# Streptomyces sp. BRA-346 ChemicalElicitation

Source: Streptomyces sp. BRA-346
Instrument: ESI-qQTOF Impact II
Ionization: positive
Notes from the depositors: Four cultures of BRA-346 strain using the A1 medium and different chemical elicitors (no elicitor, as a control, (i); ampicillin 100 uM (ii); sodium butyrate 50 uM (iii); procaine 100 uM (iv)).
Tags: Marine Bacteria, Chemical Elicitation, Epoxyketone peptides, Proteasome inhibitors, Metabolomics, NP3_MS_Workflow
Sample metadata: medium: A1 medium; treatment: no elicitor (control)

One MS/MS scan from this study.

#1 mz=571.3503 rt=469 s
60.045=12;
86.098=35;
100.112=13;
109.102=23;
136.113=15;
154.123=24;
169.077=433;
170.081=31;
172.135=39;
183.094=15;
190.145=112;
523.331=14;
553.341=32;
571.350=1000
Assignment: Small ions: 172.135 C9H18NO2+, 109.102 C8H13+, 86.098 C5H12N+. Ranked ion formulas (unconfirmed): C29H52N2O7P+ (97% of fragment height); C31H47N4O6+ (94% of fragment height).
